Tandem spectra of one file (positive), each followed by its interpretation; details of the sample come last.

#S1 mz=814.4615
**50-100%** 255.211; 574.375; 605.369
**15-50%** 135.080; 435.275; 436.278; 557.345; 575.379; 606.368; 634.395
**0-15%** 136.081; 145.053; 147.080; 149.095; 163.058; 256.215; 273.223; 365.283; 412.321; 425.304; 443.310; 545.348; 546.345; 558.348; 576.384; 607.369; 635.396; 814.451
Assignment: Mass differences fit C6H12O6 to 634.395. Small ions: 135.080 C9H11O+. Formula: undetermined. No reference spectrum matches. Elutes at 4.0 min.

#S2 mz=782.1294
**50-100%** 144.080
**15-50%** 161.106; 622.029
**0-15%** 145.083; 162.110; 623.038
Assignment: Small ions: 161.106 C10H13N2+, 144.080 C10H10N+. Formula: undetermined. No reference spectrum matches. Elutes at 2.0 min.

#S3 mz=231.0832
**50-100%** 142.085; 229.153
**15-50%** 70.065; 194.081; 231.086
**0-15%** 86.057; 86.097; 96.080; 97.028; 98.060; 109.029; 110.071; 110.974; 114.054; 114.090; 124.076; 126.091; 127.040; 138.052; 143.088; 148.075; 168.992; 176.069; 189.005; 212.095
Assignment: Small ions: 114.054 C5H8NO2+, 96.080 C6H10N+, 70.065 C4H8N+. Formula: undetermined. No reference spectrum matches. Elutes at 0.4 min.

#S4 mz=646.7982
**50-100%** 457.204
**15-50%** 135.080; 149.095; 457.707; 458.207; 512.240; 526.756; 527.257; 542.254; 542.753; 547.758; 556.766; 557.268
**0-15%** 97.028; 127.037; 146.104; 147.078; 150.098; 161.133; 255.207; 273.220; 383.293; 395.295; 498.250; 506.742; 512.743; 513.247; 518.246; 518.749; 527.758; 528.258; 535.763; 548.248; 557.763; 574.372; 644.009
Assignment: Small ions: 161.133 C12H17+, 135.080 C9H11O+. Formula: undetermined. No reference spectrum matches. Elutes at 4.0 min.

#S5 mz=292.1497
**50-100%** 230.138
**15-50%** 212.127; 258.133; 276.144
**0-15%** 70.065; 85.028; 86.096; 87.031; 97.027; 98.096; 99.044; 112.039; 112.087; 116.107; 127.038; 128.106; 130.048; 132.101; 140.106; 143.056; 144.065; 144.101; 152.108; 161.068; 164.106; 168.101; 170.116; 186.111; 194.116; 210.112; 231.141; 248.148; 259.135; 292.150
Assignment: Small ions: 98.096 C6H12N+, 86.096 C5H12N+, 70.065 C4H8N+. Candidate ion formulas, none certain: C11H22N3O6+ 0.12. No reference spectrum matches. Elutes at 0.4 min.

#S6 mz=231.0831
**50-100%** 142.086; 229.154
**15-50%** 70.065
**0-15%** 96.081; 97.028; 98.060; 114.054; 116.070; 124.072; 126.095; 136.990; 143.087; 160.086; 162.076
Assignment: Small ions: 114.054 C5H8NO2+. Formula: undetermined. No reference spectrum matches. Elutes at 0.5 min.

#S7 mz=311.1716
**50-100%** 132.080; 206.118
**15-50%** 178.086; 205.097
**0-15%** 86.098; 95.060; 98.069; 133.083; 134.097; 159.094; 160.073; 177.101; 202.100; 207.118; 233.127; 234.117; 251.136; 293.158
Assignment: Candidate ion formulas, none certain: C14H23N4O4+ 0.81. If right, neutral C14H22N4O4, [M+H]+. Under C14H23N4O4+: peaks explained: 293.158 C14H21N4O3+, 251.136 C13H19N2O3+, 233.127 C13H17N2O2+, 206.118 C12H16NO2+, 205.097 C11H13N2O2+, 178.086 C10H12NO2+, 177.101 C10H13N2O+, 134.097 C9H12N+, 132.080 C9H10N+, 95.060 C5H7N2+. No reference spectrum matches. Elutes at 3.2 min.

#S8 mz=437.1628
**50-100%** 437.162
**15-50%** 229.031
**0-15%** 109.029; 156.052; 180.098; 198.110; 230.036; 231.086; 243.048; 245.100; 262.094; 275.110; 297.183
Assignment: Mass differences fit C6H10O5 to 275.110. Small ions: 109.029 C6H5O2+. Formula: undetermined. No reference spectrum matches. Elutes at 0.6 min.

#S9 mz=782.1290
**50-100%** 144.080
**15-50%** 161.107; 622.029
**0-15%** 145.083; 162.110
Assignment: Small ions: 161.107 C10H13N2+, 144.080 C10H10N+. Formula: undetermined. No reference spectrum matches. Elutes at 2.1 min.

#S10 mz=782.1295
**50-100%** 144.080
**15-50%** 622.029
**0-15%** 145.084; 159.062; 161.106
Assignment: Small ions: 161.106 C10H13N2+, 144.080 C10H10N+. Formula: undetermined. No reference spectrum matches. Elutes at 2.0 min.

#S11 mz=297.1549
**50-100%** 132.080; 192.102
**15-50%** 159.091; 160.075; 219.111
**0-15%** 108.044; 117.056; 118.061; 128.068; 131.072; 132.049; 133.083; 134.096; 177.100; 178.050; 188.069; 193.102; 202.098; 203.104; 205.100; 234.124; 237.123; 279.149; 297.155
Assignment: Ion formula probably C13H21N4O4+. Confidence 0.58. Elutes at 1.8 min.
Structure candidates for C13H20N4O4 [M+H]+, most likely first: COC(=O)C(CCCNC(=N)N)n1c(C=O)ccc1CO (in silico) (15%); none of these (85%)
Peaks: 108.044: C6H6NO+; 132.080: C9H10N+; 159.091: C10H11N2+; 160.075: C10H10NO+; 178.050: C9H8NO3+; 188.069: C11H10NO2+; 192.102: C11H14NO2+; 219.111: C12H15N2O2+ (loss of CH6N2O2); 234.124: C12H16N3O2+ (loss of CH5NO2); 237.123: C12H17N2O3+ (loss of CH4N2O); 297.155: C13H21N4O4+ (precursor)

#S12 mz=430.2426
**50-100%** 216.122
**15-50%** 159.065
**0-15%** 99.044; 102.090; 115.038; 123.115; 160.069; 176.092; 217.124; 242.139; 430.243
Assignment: Likely COC(=O)CCC(=O)OCCN1C(C)(C)CC(OC(=O)CCC(=O)OC)CC1(C)C (C21H35NO8, [M+H]+). Class: Carboxylic acids and derivatives. Confidence 0.78. Elutes at 4.1 min.
Structure candidates for C21H35NO8 [M+H]+, most likely first: COC(=O)CCC(=O)OCCN1C(C)(C)CC(OC(=O)CCC(=O)OC)CC1(C)C (78%); none of these (22%)
Peaks: 99.044: C5H7O2+; 102.090: C5H12NO+; 115.038: C5H7O3+ (piece *C(=O)CCC(=O)OC); 123.115: C9H15+; 159.065: C7H11O4+ (piece *CCOC(=O)CCC(=O)OC); 216.122: C10H18NO4+; 242.139: C12H20NO4+; 430.243: C21H36NO8+ (precursor)

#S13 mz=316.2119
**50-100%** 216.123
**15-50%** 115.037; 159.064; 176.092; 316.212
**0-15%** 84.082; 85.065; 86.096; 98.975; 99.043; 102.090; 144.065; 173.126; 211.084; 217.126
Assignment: [M+H]+ of C16H29NO5; best candidate, uncertain: COC(=O)CCC(=O)OCCN1C(C)(C)CC(O)CC1(C)C. Confidence 0.64. Elutes at 3.0 min.
Structure candidates for C16H29NO5 [M+H]+, most likely first: COC(=O)CCC(=O)OCCN1C(C)(C)CC(O)CC1(C)C (64%); C=C(CC(=O)OC)OOCCN1C(C)(C)CC(O)CC1(C)C (6%); COC(=O)CCC(=O)OCCN1C(C)(C)CCC(O)C1(C)C (3%); none of these (27%)
Peaks: 85.065: C5H9O+; 86.096: C5H12N+; 99.043: C5H7O2+; 102.090: C5H12NO+; 115.037: C5H7O3+; 144.065: C6H10NO3+; 159.064: C7H11O4+; 216.123: C10H18NO4+; 316.212: C16H30NO5+ (precursor)

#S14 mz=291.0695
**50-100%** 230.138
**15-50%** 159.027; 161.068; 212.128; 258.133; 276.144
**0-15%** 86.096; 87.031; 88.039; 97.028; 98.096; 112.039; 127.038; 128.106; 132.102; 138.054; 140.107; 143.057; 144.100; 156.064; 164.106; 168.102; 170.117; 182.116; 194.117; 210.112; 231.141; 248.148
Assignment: Composition C10H12N4NaO5+; not identified further. Much of the strong signal is not assigned to this ion. Elutes at 0.5 min.

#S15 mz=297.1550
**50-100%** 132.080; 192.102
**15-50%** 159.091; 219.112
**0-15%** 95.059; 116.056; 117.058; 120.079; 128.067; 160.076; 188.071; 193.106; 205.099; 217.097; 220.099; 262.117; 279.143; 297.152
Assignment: Ion formula probably C13H21N4O4+. Confidence 0.58. Elutes at 1.8 min.
Structure candidates for C13H20N4O4 [M+H]+, most likely first: COC(=O)C(CCCNC(=N)N)n1c(C=O)ccc1CO (in silico) (15%); none of these (85%)
Peaks: 132.080: C9H10N+; 159.091: C10H11N2+; 160.076: C10H10NO+; 188.071: C11H10NO2+; 192.102: C11H14NO2+; 217.097: C12H13N2O2+ (loss of CH8N2O2); 219.112: C12H15N2O2+ (loss of CH6N2O2); 262.117: C13H16N3O3+ (loss of H2O + NH3); 279.143: C13H19N4O3+ (loss of H2O); 297.152: C13H21N4O4+ (precursor)

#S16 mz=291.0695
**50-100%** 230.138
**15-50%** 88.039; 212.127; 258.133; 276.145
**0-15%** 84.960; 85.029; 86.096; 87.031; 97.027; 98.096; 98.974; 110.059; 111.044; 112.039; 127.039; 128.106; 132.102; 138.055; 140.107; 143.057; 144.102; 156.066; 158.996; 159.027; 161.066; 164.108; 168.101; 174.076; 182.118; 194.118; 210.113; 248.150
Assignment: Composition C10H12N4NaO5+; not identified further. Much of the strong signal is not assigned to this ion. Elutes at 0.6 min.

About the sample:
Source given for the study: food metagenome
Mass spectrometer: maXis
Study design: Untargeted metabolomics of food samples from a human diet study, extracted with ethanol and analysed by LC-MS on a QTOF instrument.
Preparation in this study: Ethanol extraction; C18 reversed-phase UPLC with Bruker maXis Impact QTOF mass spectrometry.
This injection: material: food; extract: ethanol; method: C18 RP-UPLC, Bruker maXis Impact QTOF
Project: ONR - Human Diet - QTOF
Keywords: food
Repository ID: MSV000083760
